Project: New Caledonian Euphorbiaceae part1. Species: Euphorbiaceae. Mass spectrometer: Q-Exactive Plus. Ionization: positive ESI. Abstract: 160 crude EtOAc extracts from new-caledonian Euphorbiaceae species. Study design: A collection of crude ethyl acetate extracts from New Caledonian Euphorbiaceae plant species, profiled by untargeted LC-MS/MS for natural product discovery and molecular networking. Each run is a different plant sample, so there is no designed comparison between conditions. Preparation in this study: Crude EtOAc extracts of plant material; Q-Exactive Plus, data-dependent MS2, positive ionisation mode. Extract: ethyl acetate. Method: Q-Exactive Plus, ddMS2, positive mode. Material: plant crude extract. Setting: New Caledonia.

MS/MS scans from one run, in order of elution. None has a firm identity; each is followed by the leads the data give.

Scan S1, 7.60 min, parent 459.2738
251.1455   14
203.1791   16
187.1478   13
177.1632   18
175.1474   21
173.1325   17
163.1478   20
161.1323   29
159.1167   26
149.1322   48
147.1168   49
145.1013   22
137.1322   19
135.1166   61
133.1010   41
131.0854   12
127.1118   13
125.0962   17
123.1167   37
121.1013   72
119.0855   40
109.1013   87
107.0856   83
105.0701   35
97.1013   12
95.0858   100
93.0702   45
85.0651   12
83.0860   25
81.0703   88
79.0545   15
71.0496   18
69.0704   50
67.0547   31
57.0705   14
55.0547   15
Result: Small ions: 173.1325 C13H17+, 163.1478 C12H19+, 161.1323 C12H17+, 159.1167 C12H15+, 149.1322 C11H17+, 147.1168 C11H15+, 145.1013 C11H13+, 137.1322 C10H17+, 131.0854 C10H11+, 127.1118 C8H15O+, 125.0962 C8H13O+, 123.1167 C9H15+, 119.0855 C9H11+, 109.1013 C8H13+, 107.0856 C8H11+, 105.0701 C8H9+, 97.1013 C7H13+, 95.0858 C7H11+, 93.0702 C7H9+, 85.0651 C5H9O+, 83.0860 C6H11+, 81.0703 C6H9+, 79.0545 C6H7+, 71.0496 C4H7O+, 69.0704 C5H9+, 67.0547 C5H7+, 57.0705 C4H9+, 55.0547 C4H7+.

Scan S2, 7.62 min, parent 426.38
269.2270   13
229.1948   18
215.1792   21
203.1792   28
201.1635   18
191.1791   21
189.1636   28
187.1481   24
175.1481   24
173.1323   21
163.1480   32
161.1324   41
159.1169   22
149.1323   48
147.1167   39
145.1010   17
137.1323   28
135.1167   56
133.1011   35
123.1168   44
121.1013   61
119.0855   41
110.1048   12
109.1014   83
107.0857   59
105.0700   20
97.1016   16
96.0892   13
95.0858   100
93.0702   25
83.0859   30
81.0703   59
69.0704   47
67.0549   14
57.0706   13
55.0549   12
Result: Small ions: 173.1323 C13H17+, 163.1480 C12H19+, 161.1324 C12H17+, 159.1169 C12H15+, 149.1323 C11H17+, 147.1167 C11H15+, 145.1010 C11H13+, 137.1323 C10H17+, 123.1168 C9H15+, 119.0855 C9H11+, 109.1014 C8H13+, 107.0857 C8H11+, 105.0700 C8H9+, 97.1016 C7H13+, 95.0858 C7H11+, 93.0702 C7H9+, 83.0859 C6H11+, 81.0703 C6H9+, 69.0704 C5H9+, 67.0549 C5H7+, 57.0706 C4H9+, 55.0549 C4H7+.

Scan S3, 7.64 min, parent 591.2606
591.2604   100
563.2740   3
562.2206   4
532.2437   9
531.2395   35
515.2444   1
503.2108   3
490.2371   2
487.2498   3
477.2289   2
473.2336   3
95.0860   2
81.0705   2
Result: No confident match or formula.

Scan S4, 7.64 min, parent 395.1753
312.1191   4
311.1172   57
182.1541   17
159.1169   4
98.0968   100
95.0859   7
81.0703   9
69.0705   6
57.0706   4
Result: Small ions: 98.0968 C6H12N+, 95.0859 C7H11+, 81.0703 C6H9+, 69.0705 C5H9+.

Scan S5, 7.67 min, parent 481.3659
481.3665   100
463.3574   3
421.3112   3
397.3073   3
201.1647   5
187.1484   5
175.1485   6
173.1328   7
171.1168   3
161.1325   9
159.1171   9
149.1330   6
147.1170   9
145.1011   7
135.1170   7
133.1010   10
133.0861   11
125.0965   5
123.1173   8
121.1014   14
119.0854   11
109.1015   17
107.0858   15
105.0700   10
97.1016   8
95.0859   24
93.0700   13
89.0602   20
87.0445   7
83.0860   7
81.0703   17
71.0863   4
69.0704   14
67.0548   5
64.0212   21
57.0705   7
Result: Small ions: 173.1328 C13H17+, 171.1168 C13H15+, 161.1325 C12H17+, 159.1171 C12H15+, 149.1330 C11H17+, 147.1170 C11H15+, 145.1011 C11H13+, 125.0965 C8H13O+, 123.1173 C9H15+, 119.0854 C9H11+, 109.1015 C8H13+, 107.0858 C8H11+, 105.0700 C8H9+, 97.1016 C7H13+, 95.0859 C7H11+, 93.0700 C7H9+, 89.0602 C4H9O2+, 87.0445 C4H7O2+, 83.0860 C6H11+, 81.0703 C6H9+, 69.0704 C5H9+, 67.0548 C5H7+, 57.0705 C4H9+.

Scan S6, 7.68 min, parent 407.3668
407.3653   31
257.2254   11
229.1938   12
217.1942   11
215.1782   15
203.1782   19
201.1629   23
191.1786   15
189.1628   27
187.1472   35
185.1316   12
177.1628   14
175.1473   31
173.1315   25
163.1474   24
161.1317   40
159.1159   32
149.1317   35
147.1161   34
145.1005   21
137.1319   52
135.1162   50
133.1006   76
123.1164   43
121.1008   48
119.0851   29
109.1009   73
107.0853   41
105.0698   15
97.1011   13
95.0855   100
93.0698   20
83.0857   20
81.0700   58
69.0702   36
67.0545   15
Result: Small ions: 123.1164 C9H15+, 119.0851 C9H11+, 109.1009 C8H13+, 107.0853 C8H11+, 105.0698 C8H9+, 97.1011 C7H13+, 95.0855 C7H11+, 93.0698 C7H9+, 83.0857 C6H11+, 81.0700 C6H9+, 69.0702 C5H9+, 67.0545 C5H7+.

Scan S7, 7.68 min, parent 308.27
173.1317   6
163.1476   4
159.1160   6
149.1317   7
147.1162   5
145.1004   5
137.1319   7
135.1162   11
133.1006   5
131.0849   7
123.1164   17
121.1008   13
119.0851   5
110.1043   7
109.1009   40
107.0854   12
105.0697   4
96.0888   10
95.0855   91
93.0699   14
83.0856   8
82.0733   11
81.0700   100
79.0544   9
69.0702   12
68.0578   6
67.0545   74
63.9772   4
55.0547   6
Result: Small ions: 123.1164 C9H15+, 119.0851 C9H11+, 109.1009 C8H13+, 107.0854 C8H11+, 95.0855 C7H11+, 93.0699 C7H9+, 83.0856 C6H11+, 81.0700 C6H9+, 79.0544 C6H7+, 69.0702 C5H9+, 67.0545 C5H7+, 55.0547 C4H7+.

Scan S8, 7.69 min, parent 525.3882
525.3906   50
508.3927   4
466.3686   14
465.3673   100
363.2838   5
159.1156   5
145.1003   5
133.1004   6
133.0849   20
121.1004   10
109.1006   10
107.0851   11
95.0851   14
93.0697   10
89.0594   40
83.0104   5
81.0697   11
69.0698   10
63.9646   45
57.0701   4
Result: Small ions: 107.0851 C8H11+, 95.0851 C7H11+, 93.0697 C7H9+, 89.0594 C4H9O2+, 81.0697 C6H9+, 69.0698 C5H9+.

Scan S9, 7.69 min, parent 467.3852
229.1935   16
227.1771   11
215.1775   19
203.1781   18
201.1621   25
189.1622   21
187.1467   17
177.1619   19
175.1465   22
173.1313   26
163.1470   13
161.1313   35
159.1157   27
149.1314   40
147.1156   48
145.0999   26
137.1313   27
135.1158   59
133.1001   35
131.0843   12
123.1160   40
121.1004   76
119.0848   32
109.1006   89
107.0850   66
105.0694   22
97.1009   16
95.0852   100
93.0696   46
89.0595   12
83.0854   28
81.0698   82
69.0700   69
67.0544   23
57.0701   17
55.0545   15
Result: Small ions: 107.0850 C8H11+, 105.0694 C8H9+, 97.1009 C7H13+, 95.0852 C7H11+, 93.0696 C7H9+, 89.0595 C4H9O2+, 83.0854 C6H11+, 81.0698 C6H9+, 69.0700 C5H9+, 67.0544 C5H7+, 57.0701 C4H9+, 55.0545 C4H7+.

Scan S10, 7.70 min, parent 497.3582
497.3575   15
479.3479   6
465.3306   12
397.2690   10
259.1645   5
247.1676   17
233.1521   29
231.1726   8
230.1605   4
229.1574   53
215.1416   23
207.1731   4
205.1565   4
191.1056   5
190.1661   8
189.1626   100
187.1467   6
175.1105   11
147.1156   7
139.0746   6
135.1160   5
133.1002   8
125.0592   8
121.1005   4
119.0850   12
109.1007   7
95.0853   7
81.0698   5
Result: Small ions: 109.1007 C8H13+, 95.0853 C7H11+, 81.0698 C6H9+.

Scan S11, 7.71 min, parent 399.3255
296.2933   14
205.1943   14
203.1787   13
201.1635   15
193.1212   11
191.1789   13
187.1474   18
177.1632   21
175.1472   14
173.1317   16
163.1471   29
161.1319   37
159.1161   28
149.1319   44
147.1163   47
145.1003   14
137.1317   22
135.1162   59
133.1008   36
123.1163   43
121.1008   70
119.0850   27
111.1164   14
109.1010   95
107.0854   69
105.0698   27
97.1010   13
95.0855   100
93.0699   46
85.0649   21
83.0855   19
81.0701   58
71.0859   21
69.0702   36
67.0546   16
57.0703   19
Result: Small ions: 147.1163 C11H15+, 123.1163 C9H15+, 119.0850 C9H11+, 111.1164 C8H15+, 109.1010 C8H13+, 107.0854 C8H11+, 105.0698 C8H9+, 97.1010 C7H13+, 95.0855 C7H11+, 93.0699 C7H9+, 85.0649 C5H9O+, 83.0855 C6H11+, 81.0701 C6H9+, 71.0859 C5H11+, 69.0702 C5H9+, 67.0546 C5H7+, 57.0703 C4H9+.

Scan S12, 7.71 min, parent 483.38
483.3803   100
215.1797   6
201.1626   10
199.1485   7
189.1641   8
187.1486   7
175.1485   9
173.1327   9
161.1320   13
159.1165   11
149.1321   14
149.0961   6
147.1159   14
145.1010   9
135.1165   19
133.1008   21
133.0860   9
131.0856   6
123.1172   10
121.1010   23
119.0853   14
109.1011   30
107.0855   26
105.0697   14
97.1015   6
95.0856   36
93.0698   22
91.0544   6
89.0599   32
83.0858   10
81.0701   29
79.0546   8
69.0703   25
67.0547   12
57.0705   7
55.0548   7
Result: Small ions: 173.1327 C13H17+, 161.1320 C12H17+, 159.1165 C12H15+, 149.1321 C11H17+, 149.0961 C10H13O+, 145.1010 C11H13+, 131.0856 C10H11+, 123.1172 C9H15+, 119.0853 C9H11+, 109.1011 C8H13+, 107.0855 C8H11+, 105.0697 C8H9+, 97.1015 C7H13+, 95.0856 C7H11+, 93.0698 C7H9+, 91.0544 C7H7+, 89.0599 C4H9O2+, 83.0858 C6H11+, 81.0701 C6H9+, 79.0546 C6H7+, 69.0703 C5H9+, 67.0547 C5H7+, 57.0705 C4H9+, 55.0548 C4H7+.

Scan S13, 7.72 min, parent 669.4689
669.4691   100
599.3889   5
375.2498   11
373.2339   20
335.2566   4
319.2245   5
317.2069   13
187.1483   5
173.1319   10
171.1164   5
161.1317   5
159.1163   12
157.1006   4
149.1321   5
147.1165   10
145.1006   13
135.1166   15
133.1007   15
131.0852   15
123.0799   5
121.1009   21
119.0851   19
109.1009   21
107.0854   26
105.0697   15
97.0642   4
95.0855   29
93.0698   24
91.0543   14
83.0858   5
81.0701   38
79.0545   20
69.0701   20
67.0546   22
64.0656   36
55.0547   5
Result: Small ions: 171.1164 C13H15+, 149.1321 C11H17+, 147.1165 C11H15+, 131.0852 C10H11+, 119.0851 C9H11+, 109.1009 C8H13+, 107.0854 C8H11+, 105.0697 C8H9+, 95.0855 C7H11+, 93.0698 C7H9+, 91.0543 C7H7+, 83.0858 C6H11+, 81.0701 C6H9+, 79.0545 C6H7+, 69.0701 C5H9+, 67.0546 C5H7+, 55.0547 C4H7+.

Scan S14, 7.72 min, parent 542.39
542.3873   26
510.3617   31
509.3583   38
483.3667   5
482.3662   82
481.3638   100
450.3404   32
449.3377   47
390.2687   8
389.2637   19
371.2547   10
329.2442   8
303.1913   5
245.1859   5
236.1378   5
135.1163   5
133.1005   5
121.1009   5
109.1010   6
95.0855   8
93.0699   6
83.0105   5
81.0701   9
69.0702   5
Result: Tentative composition C32H54NaO5+. The selected precursor is its M+1 isotope peak.

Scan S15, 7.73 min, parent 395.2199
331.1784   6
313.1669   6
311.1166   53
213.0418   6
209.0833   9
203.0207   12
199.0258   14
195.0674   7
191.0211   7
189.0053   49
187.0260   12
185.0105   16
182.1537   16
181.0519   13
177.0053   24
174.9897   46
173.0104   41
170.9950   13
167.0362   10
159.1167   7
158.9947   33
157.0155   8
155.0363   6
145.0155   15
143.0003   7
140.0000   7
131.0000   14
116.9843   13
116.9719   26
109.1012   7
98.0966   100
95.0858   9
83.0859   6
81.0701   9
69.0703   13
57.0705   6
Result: Small ions: 159.1167 C12H15+, 109.1012 C8H13+, 98.0966 C6H12N+, 95.0858 C7H11+, 83.0859 C6H11+, 81.0701 C6H9+, 69.0703 C5H9+, 57.0705 C4H9+.

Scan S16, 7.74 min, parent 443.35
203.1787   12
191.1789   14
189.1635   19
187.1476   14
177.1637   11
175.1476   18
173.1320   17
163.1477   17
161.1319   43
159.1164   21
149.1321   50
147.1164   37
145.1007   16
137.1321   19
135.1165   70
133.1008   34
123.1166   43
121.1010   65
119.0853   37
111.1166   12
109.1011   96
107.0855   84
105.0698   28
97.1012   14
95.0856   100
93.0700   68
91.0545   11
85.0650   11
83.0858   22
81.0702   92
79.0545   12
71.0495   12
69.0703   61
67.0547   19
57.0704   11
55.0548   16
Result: Small ions: 173.1320 C13H17+, 163.1477 C12H19+, 159.1164 C12H15+, 149.1321 C11H17+, 147.1164 C11H15+, 145.1007 C11H13+, 137.1321 C10H17+, 123.1166 C9H15+, 119.0853 C9H11+, 111.1166 C8H15+, 109.1011 C8H13+, 107.0855 C8H11+, 105.0698 C8H9+, 97.1012 C7H13+, 95.0856 C7H11+, 93.0700 C7H9+, 91.0545 C7H7+, 85.0650 C5H9O+, 83.0858 C6H11+, 81.0702 C6H9+, 79.0545 C6H7+, 71.0495 C4H7O+, 69.0703 C5H9+, 67.0547 C5H7+, 57.0704 C4H9+, 55.0548 C4H7+.
